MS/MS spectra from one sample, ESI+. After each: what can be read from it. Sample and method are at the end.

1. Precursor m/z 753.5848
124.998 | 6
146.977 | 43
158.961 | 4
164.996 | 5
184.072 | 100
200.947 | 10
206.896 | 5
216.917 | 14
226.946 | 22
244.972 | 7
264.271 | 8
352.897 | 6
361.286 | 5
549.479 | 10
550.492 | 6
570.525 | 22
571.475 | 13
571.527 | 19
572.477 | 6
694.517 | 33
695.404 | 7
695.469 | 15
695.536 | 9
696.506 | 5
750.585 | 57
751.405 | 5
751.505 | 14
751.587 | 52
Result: Best ion formula, uncertain: C41H83N2NaO6P+. Elutes at 9.2 min.

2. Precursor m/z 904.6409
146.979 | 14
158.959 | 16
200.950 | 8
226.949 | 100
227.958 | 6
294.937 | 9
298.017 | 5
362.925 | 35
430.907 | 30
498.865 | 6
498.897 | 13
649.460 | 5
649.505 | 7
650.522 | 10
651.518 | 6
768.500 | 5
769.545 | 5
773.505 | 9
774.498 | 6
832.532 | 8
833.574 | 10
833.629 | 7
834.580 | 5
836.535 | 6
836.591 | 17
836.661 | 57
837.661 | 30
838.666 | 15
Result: Best ion formula, uncertain: C50H92NNaO9P+. Another ion of the same compound would help confirm this. Much of the strong signal is not assigned to this ion. Elutes at 10.5 min.

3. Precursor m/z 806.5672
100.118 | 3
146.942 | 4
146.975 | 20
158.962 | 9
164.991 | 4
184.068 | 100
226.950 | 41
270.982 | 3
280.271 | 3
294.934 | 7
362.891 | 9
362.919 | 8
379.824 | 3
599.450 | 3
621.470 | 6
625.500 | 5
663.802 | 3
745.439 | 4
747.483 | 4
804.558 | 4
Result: Best ion formula, uncertain: C46H81NO8P+. Much of the strong signal is not assigned to this ion. Elutes at 11.7 min.

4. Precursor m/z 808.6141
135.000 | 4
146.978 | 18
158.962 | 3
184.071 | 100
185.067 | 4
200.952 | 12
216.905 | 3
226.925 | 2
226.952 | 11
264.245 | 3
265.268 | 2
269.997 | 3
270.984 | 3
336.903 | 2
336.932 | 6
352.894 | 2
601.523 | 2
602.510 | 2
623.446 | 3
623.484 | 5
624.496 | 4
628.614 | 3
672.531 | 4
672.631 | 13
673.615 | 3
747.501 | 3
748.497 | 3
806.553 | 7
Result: Best ion formula, uncertain: C47H87NO7P+. This scan alone may not settle the call. Elutes at 9.8 min.
Assigned peaks: m/z 672.631 C44H82NO3+ loss of C3H5O4P; m/z 624.496 C33H71NO7P+ loss of C14H16; m/z 184.071 C5H15NO4P+

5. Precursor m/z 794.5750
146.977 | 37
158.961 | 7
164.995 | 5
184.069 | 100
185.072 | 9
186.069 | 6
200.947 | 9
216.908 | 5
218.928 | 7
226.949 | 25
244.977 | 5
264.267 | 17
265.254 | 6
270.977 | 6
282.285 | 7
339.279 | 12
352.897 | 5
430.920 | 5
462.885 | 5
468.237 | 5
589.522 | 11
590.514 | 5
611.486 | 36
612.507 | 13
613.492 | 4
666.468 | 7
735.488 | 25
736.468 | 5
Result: Best ion formula, uncertain: C45H81NO8P+. This scan alone may not settle the call. Much of the strong signal is not assigned to this ion. Elutes at 10.7 min.

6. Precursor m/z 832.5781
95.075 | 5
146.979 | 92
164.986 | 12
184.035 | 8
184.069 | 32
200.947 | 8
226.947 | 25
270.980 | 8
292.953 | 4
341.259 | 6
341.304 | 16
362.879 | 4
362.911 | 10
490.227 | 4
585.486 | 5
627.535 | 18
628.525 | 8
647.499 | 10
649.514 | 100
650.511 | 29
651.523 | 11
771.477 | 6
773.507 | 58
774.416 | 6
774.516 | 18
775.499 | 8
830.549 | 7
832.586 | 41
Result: Best ion formula, uncertain: C46H84NNaO8P+. Likely class: Glycerophospholipids. This scan alone may not settle the call. Elutes at 11.8 min.
Assigned peaks: m/z 832.586 C46H84NNaO8P+ (precursor); m/z 773.507 C43H75NaO8P+ loss of C3H9N; m/z 490.227 C24H38NNaO6P+; m/z 341.304 C21H41O3+

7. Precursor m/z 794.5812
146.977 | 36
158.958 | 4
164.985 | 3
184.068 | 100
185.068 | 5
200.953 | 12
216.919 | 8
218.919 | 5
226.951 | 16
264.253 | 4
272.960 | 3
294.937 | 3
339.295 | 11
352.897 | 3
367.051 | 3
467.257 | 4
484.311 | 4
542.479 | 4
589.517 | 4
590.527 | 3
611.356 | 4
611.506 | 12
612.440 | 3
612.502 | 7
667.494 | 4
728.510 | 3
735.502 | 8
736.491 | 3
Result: Best ion formula, uncertain: C44H85KNO8+. Another ion of the same compound would help confirm this. Much of the strong signal is not assigned to this ion. Elutes at 9.5 min.

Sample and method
Source given for the study: animalia
Acquired on: maXis
Preparation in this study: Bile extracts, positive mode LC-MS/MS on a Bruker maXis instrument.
Material: bile
Method: positive mode LC-MS/MS, maXis
Data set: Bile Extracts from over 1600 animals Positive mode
